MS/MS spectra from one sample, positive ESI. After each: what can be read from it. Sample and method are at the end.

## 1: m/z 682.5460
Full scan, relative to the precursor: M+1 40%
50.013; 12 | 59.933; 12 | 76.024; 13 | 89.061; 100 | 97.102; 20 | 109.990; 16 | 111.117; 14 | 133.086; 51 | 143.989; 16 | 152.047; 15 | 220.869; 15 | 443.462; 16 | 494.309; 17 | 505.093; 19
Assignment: [M+NH4]+ of C36H72O10; a weak lead is CCCCCCCCC=CCCCCCCCCOCCOCCOCCOCCOCCOCCOCCOCCOCCO or something close to it. Likely class: Organooxygen compounds. This scan alone may not settle the call. Estimated probability 0.55. It comes off at 2.0 min. Energy setting: 30.
Structure candidates for C36H72O10 [M+NH4]+, most likely first: CCCCCCCCC=CCCCCCCCCOCCOCCOCCOCCOCCOCCOCCOCCOCCO (0.55) | none of these (0.45)

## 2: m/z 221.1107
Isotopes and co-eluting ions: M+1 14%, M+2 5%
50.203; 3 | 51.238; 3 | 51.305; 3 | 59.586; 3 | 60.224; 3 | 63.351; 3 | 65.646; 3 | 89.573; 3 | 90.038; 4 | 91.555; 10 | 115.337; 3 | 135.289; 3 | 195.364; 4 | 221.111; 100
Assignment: The ion is C12H17N2S+. This scan alone may not settle the call. It comes off at 2.1 min. Energy setting: 30.

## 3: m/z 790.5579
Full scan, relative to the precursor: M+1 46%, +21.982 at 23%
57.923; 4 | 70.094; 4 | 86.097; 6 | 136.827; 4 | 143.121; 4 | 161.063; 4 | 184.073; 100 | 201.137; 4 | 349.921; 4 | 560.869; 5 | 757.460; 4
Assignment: Peaks explained: 184.073 C5H15NO4P+, 86.097 C5H12N+. Best ion formula, uncertain: C42H81NO10P+. Estimated probability 0.89. It comes off at 2.0 min. Energy setting: 30.

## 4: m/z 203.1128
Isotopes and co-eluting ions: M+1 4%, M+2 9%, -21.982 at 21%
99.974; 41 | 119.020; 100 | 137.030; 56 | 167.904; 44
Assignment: Probably not a sample metabolite as such: magnesium adduct ion, MgC8H19O4+. This scan alone may not settle the call. Estimated probability 0.78. It comes off at 2.1 min. Energy setting: 30.

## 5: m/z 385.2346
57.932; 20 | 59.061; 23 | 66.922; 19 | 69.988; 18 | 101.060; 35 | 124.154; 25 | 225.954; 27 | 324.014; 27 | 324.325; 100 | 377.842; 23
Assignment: The ion is C22H34NaO4+. This ion alone may not settle the call. Much of the strong signal is not assigned to this ion. The spectrum may be mixed. It comes off at 2.1 min. Energy setting: 30.

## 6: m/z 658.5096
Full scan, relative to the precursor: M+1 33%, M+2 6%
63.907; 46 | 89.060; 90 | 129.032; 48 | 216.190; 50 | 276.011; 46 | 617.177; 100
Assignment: Best ion formula, uncertain: C33H72NO11+. This scan alone may not settle the call. Much of the strong signal is not assigned to this ion. It comes off at 2.1 min. Energy setting: 30.

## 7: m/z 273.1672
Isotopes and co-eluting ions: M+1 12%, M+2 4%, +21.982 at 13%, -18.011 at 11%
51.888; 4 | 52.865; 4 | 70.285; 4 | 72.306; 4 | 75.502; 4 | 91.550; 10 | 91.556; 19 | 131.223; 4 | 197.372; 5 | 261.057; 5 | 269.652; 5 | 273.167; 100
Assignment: Best ion formula, uncertain: C12H26NaO5+. This ion alone may not settle the call. It comes off at 2.1 min. Energy setting: 30.

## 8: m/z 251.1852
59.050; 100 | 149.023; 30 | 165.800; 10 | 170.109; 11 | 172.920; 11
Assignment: Tentatively Tetrapropylene glycol, CC(O)COC(C)COC(C)COC(C)CO (C12H26O5, [M+H]+). Likely class: Organooxygen compounds. This scan alone may not settle the call. Estimated probability 0.63. The spectrum may be mixed. It comes off at 2.1 min. Energy setting: 30.
Structure candidates for C12H26O5 [M+H]+, most likely first: Tetrapropylene glycol, CC(O)COC(C)COC(C)COC(C)CO (0.63) | none of these (0.37)

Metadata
Organism or sample type: Homo sapiens
Acquired on: Thermo Q Exactive Orbitrap
Run details: method: reversed-phase C18, positive mode; extract: methanol; clinical group: healthy control; material: whole blood; sample source: Whole blood; disease state: Healthy control
Title: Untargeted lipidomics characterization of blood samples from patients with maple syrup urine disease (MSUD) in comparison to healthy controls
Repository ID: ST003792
